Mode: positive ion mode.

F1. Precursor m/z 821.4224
- vs > 60 %: 821.4193 [precursor]
- s 25–60 %: 337.2244	230.1132 [C9H16N3O4+]
- m 5–25 %: 793.4219 [C40H57N8O9+ (loss of CO)]	457.2078	430.2175	429.2136	365.2197	338.2263	310.1404	252.1346 [C12H18N3O3+]	245.1273 [C12H15N5O+•]	240.1718	229.1537 [C11H21N2O3+]	217.1344 [C13H17N2O+]	213.0878	185.0919 [C8H13N2O3+]	183.1496	167.0813 [C8H11N2O2+]	155.0815 [C7H11N2O2+]	86.0960 [C5H12N+]	70.0651 [C4H8N+]
What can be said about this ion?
Ion formula probably C41H57N8O10+. Retention 446 s.

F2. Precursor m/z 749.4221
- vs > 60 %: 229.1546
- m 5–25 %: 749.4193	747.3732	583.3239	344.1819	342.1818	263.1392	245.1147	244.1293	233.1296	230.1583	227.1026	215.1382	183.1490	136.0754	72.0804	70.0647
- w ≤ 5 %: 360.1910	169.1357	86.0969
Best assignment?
By mass alone: 136.0754 C8H10NO+, 72.0804 C4H10N+, 70.0647 C4H8N+. Often a marker: 70.0647 (proline immonium); isomers are possible. No confident formula. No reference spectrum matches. Retention 448 s.

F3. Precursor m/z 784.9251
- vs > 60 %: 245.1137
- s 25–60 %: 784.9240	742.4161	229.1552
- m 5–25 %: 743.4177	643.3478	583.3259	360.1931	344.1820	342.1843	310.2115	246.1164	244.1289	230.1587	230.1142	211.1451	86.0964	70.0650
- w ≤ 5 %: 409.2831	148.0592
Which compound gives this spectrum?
By mass alone: 86.0964 C5H12N+, 70.0650 C4H8N+. Often a marker: 70.0650 (proline immonium); isomers are possible. No confident formula. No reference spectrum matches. Retention 449 s.

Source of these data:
Mass spectrometer: impact
This injection: run type: blank
Title: Burkholderia trimethoprim LB
Tags: Burkholderia, Trimethoprim
